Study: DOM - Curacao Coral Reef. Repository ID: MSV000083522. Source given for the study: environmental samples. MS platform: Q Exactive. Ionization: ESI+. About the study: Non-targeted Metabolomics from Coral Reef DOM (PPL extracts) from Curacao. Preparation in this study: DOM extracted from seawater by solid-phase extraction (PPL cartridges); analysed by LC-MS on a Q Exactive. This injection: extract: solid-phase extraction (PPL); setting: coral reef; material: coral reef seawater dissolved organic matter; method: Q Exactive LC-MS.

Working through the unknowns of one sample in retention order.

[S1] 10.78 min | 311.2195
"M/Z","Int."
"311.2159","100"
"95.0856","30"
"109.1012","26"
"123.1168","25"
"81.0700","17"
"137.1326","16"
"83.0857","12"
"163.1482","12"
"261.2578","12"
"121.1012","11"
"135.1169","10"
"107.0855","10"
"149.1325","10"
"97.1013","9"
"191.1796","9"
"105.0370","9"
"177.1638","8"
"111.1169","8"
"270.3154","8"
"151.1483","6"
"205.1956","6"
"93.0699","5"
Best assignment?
Ion C16H32NaO4+, likely [M+Na]+ of C16H32O4; structure open. Another ion of the same compound would help confirm this. (p = 0.77).
Peak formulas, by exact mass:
  m/z 311.2159 C16H32NaO4+ (precursor)
  m/z 205.1956 C15H25+
  m/z 191.1796 C14H23+
  m/z 177.1638 C13H21+
  m/z 163.1482 C12H19+
  m/z 151.1483 C11H19+
  m/z 149.1325 C11H17+
  m/z 137.1326 C10H17+
  m/z 135.1169 C10H15+
  m/z 123.1168 C9H15+
  m/z 121.1012 C9H13+
  m/z 111.1169 C8H15+
  m/z 109.1012 C8H13+
  m/z 107.0855 C8H11+
  m/z 97.1013 C7H13+
  m/z 95.0856 C7H11+
  m/z 93.0699 C7H9+
  m/z 83.0857 C6H11+
  m/z 81.0700 C6H9+

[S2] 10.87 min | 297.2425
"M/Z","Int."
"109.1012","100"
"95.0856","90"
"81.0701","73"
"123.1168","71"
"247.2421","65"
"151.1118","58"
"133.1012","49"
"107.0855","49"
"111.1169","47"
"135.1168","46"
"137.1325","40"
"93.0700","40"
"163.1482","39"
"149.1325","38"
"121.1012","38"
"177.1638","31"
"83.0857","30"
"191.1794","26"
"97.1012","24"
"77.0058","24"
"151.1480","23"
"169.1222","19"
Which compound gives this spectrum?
Ion formula C18H33O3+; adduct and structure open. This scan alone may not settle the call. (p = 0.95).
Peak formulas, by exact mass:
  m/z 191.1794 C14H23+
  m/z 177.1638 C13H21+
  m/z 169.1222 C10H17O2+
  m/z 163.1482 C12H19+
  m/z 151.1480 C11H19+
  m/z 151.1118 C10H15O+
  m/z 149.1325 C11H17+
  m/z 137.1325 C10H17+
  m/z 135.1168 C10H15+
  m/z 133.1012 C10H13+
  m/z 123.1168 C9H15+
  m/z 121.1012 C9H13+
  m/z 111.1169 C8H15+
  m/z 109.1012 C8H13+
  m/z 107.0855 C8H11+
  m/z 97.1012 C7H13+
  m/z 95.0856 C7H11+
  m/z 93.0700 C7H9+
  m/z 83.0857 C6H11+
  m/z 81.0701 C6H9+

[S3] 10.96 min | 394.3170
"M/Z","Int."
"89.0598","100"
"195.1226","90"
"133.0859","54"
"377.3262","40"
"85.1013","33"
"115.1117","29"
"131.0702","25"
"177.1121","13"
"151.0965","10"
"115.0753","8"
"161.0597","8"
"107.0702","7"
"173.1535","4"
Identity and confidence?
Ion C20H44NO6+, likely [M+NH4]+ of C20H40O6; structure open. Likely class: Carboxylic acids and derivatives. (p = 0.89).
Peak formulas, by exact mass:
  m/z 195.1226 C8H19O5+
  m/z 177.1121 C8H17O4+
  m/z 173.1535 C10H21O2+
  m/z 151.0965 C6H15O4+
  m/z 133.0859 C6H13O3+
  m/z 131.0702 C6H11O3+
  m/z 115.1117 C7H15O+
  m/z 115.0753 C6H11O2+
  m/z 107.0702 C4H11O3+
  m/z 89.0598 C4H9O2+
  m/z 85.1013 C6H13+
Ranked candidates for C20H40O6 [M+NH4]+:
  0.11 CCCCCCCCCCCOCCOCCOCCOCCOC=O (in silico)
  0.03 CCCCCCCCC=COCCOCCOCCOCCOCCO (in silico)
  0.86 other

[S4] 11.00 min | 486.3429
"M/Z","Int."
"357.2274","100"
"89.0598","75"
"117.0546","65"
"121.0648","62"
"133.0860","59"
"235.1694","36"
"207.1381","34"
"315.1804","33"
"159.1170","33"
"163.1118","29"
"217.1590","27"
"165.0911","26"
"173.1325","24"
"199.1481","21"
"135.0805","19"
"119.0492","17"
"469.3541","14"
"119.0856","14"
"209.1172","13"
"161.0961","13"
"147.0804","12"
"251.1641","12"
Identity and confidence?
Best ion formula, uncertain: C26H48NO7+. (p = 0.84).
Peak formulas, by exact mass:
  m/z 357.2274 C19H33O6+
  m/z 315.1804 C16H27O6+
  m/z 251.1641 C15H23O3+
  m/z 235.1694 C15H23O2+
  m/z 217.1590 C15H21O+
  m/z 209.1172 C12H17O3+
  m/z 207.1381 C13H19O2+
  m/z 199.1481 C15H19+
  m/z 173.1325 C13H17+
  m/z 165.0911 C10H13O2+
  m/z 163.1118 C11H15O+
  m/z 161.0961 C11H13O+
  m/z 159.1170 C12H15+
  m/z 147.0804 C10H11O+
  m/z 135.0805 C9H11O+
  m/z 121.0648 C8H9O+
  m/z 119.0856 C9H11+
  m/z 119.0492 C8H7O+
  m/z 117.0546 C5H9O3+

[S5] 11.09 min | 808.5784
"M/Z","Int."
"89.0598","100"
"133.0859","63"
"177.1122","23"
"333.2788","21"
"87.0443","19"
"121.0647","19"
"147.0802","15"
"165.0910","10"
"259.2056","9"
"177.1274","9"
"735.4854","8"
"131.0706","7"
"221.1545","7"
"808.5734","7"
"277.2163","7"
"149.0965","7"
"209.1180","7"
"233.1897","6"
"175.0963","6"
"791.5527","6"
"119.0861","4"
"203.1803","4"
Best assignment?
Ion C42H82NO13+, likely [M+NH4]+ of C42H78O13; structure open. (p = 0.82).
Peak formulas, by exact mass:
  m/z 808.5734 C42H82NO13+ (precursor)
  m/z 791.5527 C42H79O13+ loss of NH3
  m/z 333.2788 C22H37O2+
  m/z 277.2163 C18H29O2+
  m/z 259.2056 C18H27O+
  m/z 233.1897 C16H25O+
  m/z 221.1545 C14H21O2+
  m/z 209.1180 C12H17O3+
  m/z 203.1803 C15H23+
  m/z 177.1274 C12H17O+
  m/z 177.1122 C8H17O4+
  m/z 175.0963 C8H15O4+
  m/z 165.0910 C10H13O2+
  m/z 149.0965 C10H13O+
  m/z 147.0802 C10H11O+
  m/z 133.0859 C6H13O3+
  m/z 131.0706 C6H11O3+
  m/z 121.0647 C8H9O+
  m/z 119.0861 C9H11+
  m/z 89.0598 C4H9O2+
  m/z 87.0443 C4H7O2+

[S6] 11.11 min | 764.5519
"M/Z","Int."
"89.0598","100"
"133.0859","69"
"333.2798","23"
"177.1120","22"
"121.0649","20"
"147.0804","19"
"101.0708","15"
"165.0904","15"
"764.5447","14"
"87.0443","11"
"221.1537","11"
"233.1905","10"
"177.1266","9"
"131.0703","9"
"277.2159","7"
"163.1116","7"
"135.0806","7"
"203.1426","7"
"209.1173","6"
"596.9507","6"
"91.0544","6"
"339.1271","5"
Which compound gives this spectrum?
Ion C40H78NO12+, likely [M+NH4]+ of C40H74O12; structure open. Likely class: Benzene and substituted derivatives. (p = 0.79).
Peak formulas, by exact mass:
  m/z 764.5447 C40H78NO12+ (precursor)
  m/z 333.2798 C22H37O2+
  m/z 277.2159 C18H29O2+
  m/z 233.1905 C16H25O+
  m/z 221.1537 C14H21O2+
  m/z 209.1173 C12H17O3+
  m/z 203.1426 C14H19O+
  m/z 177.1266 C12H17O+
  m/z 177.1120 C8H17O4+
  m/z 165.0904 C10H13O2+
  m/z 163.1116 C11H15O+
  m/z 147.0804 C10H11O+
  m/z 135.0806 C9H11O+
  m/z 133.0859 C6H13O3+
  m/z 131.0703 C6H11O3+
  m/z 121.0649 C8H9O+
  m/z 91.0544 C7H7+
  m/z 89.0598 C4H9O2+
  m/z 87.0443 C4H7O2+

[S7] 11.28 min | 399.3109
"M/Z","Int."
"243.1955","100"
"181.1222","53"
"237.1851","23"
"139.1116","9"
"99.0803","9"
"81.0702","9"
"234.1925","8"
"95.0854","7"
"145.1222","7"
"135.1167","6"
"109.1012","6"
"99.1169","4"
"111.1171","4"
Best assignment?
Ion C23H43O5+, likely [M+H]+ of C23H42O5; structure open. (p = 0.82).
Peak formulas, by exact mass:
  m/z 243.1955 C14H27O3+
  m/z 237.1851 C15H25O2+
  m/z 181.1222 C11H17O2+
  m/z 145.1222 C8H17O2+
  m/z 139.1116 C9H15O+
  m/z 135.1167 C10H15+
  m/z 111.1171 C8H15+
  m/z 109.1012 C8H13+
  m/z 99.1169 C7H15+
  m/z 99.0803 C6H11O+
  m/z 95.0854 C7H11+
  m/z 81.0702 C6H9+

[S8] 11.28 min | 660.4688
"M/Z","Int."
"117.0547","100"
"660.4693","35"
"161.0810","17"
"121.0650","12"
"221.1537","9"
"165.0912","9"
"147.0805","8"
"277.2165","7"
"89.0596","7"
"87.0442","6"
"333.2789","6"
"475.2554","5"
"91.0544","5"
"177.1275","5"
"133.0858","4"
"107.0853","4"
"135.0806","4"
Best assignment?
Best ion formula, uncertain: C35H66NO10+. (p = 0.65).
Peak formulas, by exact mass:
  m/z 660.4693 C35H66NO10+ (precursor)
  m/z 475.2554 C23H39O10+
  m/z 333.2789 C22H37O2+
  m/z 277.2165 C18H29O2+
  m/z 221.1537 C14H21O2+
  m/z 177.1275 C12H17O+
  m/z 165.0912 C10H13O2+
  m/z 161.0810 C7H13O4+
  m/z 147.0805 C10H11O+
  m/z 135.0806 C9H11O+
  m/z 121.0650 C8H9O+
  m/z 117.0547 C5H9O3+
  m/z 107.0853 C8H11+
  m/z 91.0544 C7H7+
  m/z 87.0442 C4H7O2+

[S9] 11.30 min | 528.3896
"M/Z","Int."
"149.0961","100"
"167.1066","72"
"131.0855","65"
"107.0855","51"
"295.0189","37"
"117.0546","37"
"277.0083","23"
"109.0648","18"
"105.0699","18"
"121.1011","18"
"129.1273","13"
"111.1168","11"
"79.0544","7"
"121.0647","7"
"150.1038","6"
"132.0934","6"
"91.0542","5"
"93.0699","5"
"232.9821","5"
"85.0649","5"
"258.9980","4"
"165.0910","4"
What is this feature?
Best ion formula, uncertain: C29H54NO7+. (p = 0.57).
Peak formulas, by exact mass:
  m/z 167.1066 C10H15O2+
  m/z 165.0910 C10H13O2+
  m/z 149.0961 C10H13O+
  m/z 131.0855 C10H11+
  m/z 129.1273 C8H17O+
  m/z 121.1011 C9H13+
  m/z 121.0647 C8H9O+
  m/z 117.0546 C5H9O3+
  m/z 111.1168 C8H15+
  m/z 109.0648 C7H9O+
  m/z 107.0855 C8H11+
  m/z 105.0699 C8H9+
  m/z 93.0699 C7H9+
  m/z 91.0542 C7H7+
  m/z 85.0649 C5H9O+
  m/z 79.0544 C6H7+

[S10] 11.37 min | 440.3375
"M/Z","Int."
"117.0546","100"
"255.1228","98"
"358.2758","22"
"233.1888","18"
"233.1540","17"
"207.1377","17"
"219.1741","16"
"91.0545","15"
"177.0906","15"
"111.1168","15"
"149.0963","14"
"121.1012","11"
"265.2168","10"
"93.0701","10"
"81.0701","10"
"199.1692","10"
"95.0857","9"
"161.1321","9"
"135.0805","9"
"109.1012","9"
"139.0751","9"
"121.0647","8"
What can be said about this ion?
Best ion formula, uncertain: C25H46NO5+. (p = 0.82).
Peak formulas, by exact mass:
  m/z 265.2168 C17H29O2+
  m/z 255.1228 C13H19O5+
  m/z 233.1540 C15H21O2+
  m/z 219.1741 C15H23O+
  m/z 207.1377 C13H19O2+
  m/z 199.1692 C12H23O2+
  m/z 177.0906 C11H13O2+
  m/z 161.1321 C12H17+
  m/z 149.0963 C10H13O+
  m/z 139.0751 C8H11O2+
  m/z 135.0805 C9H11O+
  m/z 121.1012 C9H13+
  m/z 121.0647 C8H9O+
  m/z 117.0546 C5H9O3+
  m/z 111.1168 C8H15+
  m/z 109.1012 C8H13+
  m/z 95.0857 C7H11+
  m/z 93.0701 C7H9+
  m/z 91.0545 C7H7+
  m/z 81.0701 C6H9+

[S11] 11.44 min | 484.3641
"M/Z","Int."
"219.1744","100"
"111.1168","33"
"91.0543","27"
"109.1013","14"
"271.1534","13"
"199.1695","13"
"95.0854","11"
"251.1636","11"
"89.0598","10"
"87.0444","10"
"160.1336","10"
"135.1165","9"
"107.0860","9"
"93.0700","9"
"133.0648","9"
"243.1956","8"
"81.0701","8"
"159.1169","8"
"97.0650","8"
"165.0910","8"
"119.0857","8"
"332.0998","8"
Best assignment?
Best ion formula, uncertain: C27H50NO6+. (p = 0.84).
Peak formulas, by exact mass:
  m/z 271.1534 C14H23O5+
  m/z 251.1636 C15H23O3+
  m/z 243.1956 C14H27O3+
  m/z 219.1744 C15H23O+
  m/z 199.1695 C12H23O2+
  m/z 165.0910 C10H13O2+
  m/z 160.1336 C8H18NO2+
  m/z 159.1169 C12H15+
  m/z 135.1165 C10H15+
  m/z 133.0648 C9H9O+
  m/z 119.0857 C9H11+
  m/z 111.1168 C8H15+
  m/z 109.1013 C8H13+
  m/z 107.0860 C8H11+
  m/z 97.0650 C6H9O+
  m/z 95.0854 C7H11+
  m/z 93.0700 C7H9+
  m/z 91.0543 C7H7+
  m/z 87.0444 C4H7O2+
  m/z 81.0701 C6H9+

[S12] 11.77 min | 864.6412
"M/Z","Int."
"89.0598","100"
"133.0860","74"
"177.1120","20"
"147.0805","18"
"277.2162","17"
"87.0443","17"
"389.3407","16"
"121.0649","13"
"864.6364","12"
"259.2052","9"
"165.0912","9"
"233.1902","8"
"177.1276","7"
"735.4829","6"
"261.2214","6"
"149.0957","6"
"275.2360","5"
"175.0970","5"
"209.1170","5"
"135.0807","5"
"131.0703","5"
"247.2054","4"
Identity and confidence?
Low-mass fragments fit 165.0912 C10H13O2+, 149.0957 C10H13O+, 135.0807 C9H11O+, 133.0860 C6H13O3+, 121.0649 C8H9O+, 89.0598 C4H9O2+, 87.0443 C4H7O2+. Possible markers: 133.0860 (polyethylene glycol unit), 89.0598 (polyethylene glycol unit).

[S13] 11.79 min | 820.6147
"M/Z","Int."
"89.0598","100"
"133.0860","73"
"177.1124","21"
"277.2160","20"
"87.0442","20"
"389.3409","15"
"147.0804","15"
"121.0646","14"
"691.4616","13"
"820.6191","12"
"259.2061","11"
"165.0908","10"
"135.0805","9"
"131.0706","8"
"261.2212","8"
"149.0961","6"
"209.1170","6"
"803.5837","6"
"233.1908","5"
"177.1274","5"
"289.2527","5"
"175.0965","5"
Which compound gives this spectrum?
Ion C44H86NO12+, likely [M+NH4]+ of C44H82O12; structure open. (p = 0.77).
Peak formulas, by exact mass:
  m/z 820.6191 C44H86NO12+ (precursor)
  m/z 691.4616 C36H67O12+
  m/z 389.3409 C26H45O2+
  m/z 289.2527 C20H33O+
  m/z 277.2160 C18H29O2+
  m/z 261.2212 C18H29O+
  m/z 259.2061 C18H27O+
  m/z 233.1908 C16H25O+
  m/z 209.1170 C12H17O3+
  m/z 177.1274 C12H17O+
  m/z 175.0965 C8H15O4+
  m/z 165.0908 C10H13O2+
  m/z 149.0961 C10H13O+
  m/z 147.0804 C10H11O+
  m/z 135.0805 C9H11O+
  m/z 131.0706 C6H11O3+
  m/z 121.0646 C8H9O+
  m/z 87.0442 C4H7O2+
Ranked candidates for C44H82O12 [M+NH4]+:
  0.10 CC(C)(C)CC(C)(C)c1ccc(OCCOCCOCCOCCOCCOCCOCCOCCOCCOCCOCCO)c(C(C)(C)CC(C)(C)C)c1 (in silico)
  0.90 other

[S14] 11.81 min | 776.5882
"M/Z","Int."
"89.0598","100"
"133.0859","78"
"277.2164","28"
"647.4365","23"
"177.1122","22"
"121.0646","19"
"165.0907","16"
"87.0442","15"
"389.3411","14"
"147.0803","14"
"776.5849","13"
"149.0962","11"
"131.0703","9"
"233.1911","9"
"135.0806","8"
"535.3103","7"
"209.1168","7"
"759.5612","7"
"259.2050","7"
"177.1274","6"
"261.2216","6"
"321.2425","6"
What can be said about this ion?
Ion C42H82NO11+, likely [M+NH4]+ of C42H78O11; structure open. (p = 0.75).
Peak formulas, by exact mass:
  m/z 776.5849 C42H82NO11+ (precursor)
  m/z 759.5612 C42H79O11+ loss of NH3
  m/z 647.4365 C34H63O11+
  m/z 535.3103 C26H47O11+
  m/z 389.3411 C26H45O2+
  m/z 321.2425 C20H33O3+
  m/z 277.2164 C18H29O2+
  m/z 261.2216 C18H29O+
  m/z 259.2050 C18H27O+
  m/z 209.1168 C12H17O3+
  m/z 177.1274 C12H17O+
  m/z 165.0907 C10H13O2+
  m/z 149.0962 C10H13O+
  m/z 147.0803 C10H11O+
  m/z 135.0806 C9H11O+
  m/z 131.0703 C6H11O3+
  m/z 121.0646 C8H9O+
  m/z 87.0442 C4H7O2+

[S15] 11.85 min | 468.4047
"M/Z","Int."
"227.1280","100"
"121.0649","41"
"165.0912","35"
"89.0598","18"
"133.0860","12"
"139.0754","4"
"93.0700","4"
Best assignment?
Best ion formula, uncertain: C28H54NO4+. (p = 0.81).
Peak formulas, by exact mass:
  m/z 227.1280 C12H19O4+
  m/z 165.0912 C10H13O2+
  m/z 139.0754 C8H11O2+
  m/z 121.0649 C8H9O+
  m/z 93.0700 C7H9+

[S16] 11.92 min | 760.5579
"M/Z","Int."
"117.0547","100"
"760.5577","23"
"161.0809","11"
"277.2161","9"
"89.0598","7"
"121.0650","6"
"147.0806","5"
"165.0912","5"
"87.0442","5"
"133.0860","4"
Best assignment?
Low-mass fragments fit 165.0912 C10H13O2+, 161.0809 C7H13O4+, 121.0650 C8H9O+, 117.0547 C5H9O3+, 89.0598 C4H9O2+.

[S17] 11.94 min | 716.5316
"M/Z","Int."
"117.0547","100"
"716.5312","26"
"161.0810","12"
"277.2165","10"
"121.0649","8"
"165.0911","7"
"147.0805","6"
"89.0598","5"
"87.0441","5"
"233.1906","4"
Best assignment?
Formula candidates: C39H74NO10+ (score 0.84, explains 94%). If C39H74NO10+: main product ions: 277.2165 C18H29O2+, 233.1906 C16H25O+, 165.0911 C10H13O2+, 161.0810 C7H13O4+, 147.0805 C10H11O+, 121.0649 C8H9O+, 117.0547 C5H9O3+, 87.0441 C4H7O2+.

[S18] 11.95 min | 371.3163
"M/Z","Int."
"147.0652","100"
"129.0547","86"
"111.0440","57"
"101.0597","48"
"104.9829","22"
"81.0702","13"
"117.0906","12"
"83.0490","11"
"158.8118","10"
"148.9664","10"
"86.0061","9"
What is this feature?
[M+H]+ of C22H42O4; best candidate, uncertain: Di(2-ethylhexyl) adipate, CCCCC(CC)COC(=O)CCCCC(=O)OCC(CC)CCCC. Likely class: Fatty Acyls. (p = 0.69).
Peak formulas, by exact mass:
  m/z 147.0652 C6H11O4+
  m/z 129.0547 C6H9O3+
  m/z 117.0906 C6H13O2+
  m/z 111.0440 C6H7O2+
  m/z 101.0597 C5H9O2+
  m/z 83.0490 C5H7O+
  m/z 81.0702 C6H9+
Ranked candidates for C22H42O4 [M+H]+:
  0.69 Di(2-ethylhexyl) adipate, CCCCC(CC)COC(=O)CCCCC(=O)OCC(CC)CCCC
  0.05 bis(2,2,4-trimethylpentyl) hexanedioate, CC(C)CC(C)(C)COC(=O)CCCCC(=O)OCC(C)(C)CC(C)C
  0.04 Dioctyl adipate, CCCCCCCCOC(=O)CCCCC(=O)OCCCCCCCC
  0.22 other

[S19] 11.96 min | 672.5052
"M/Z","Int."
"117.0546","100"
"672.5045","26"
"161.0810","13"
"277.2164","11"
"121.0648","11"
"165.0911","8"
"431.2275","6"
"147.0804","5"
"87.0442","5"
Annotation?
Formula candidates: C37H70NO9+ (score 0.80, explains 100%). If right, neutral C37H66O9, [M+NH4]+. If C37H70NO9+: assigned ions: 431.2275 C21H35O9+, 277.2164 C18H29O2+, 165.0911 C10H13O2+, 161.0810 C7H13O4+, 147.0804 C10H11O+, 121.0648 C8H9O+, 117.0546 C5H9O3+, 87.0442 C4H7O2+.

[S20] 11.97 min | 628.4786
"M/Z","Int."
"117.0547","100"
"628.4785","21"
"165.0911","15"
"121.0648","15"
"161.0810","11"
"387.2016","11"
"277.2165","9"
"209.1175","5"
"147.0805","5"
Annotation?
Formula candidates: C35H66NO8+ (score 0.82, explains 97%). If C35H66NO8+: fragment formulas: 387.2016 C19H31O8+, 277.2165 C18H29O2+, 209.1175 C12H17O3+, 165.0911 C10H13O2+, 161.0810 C7H13O4+, 147.0805 C10H11O+, 121.0648 C8H9O+, 117.0547 C5H9O3+.

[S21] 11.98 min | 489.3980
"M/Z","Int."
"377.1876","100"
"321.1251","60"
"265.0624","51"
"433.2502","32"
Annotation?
Ion formula C27H54NO6+; adduct and structure open. What was isolated is the M+1 isotope of that ion.

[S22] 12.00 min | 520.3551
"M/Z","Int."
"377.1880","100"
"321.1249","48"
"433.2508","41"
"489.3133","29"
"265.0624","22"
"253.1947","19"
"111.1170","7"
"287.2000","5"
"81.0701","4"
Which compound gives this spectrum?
Losses from the precursor: CH5N to 489.3133. Formula candidates: C30H51NO4P+ (score 0.77, explains 91%). If C30H51NO4P+: assigned ions: 489.3133 C29H46O4P+, 433.2508 C25H38O4P+, 377.1880 C21H30O4P+, 321.1249 C17H22O4P+, 265.0624 C13H14O4P+, 253.1947 C19H25+, 111.1170 C8H15+, 81.0701 C6H9+.
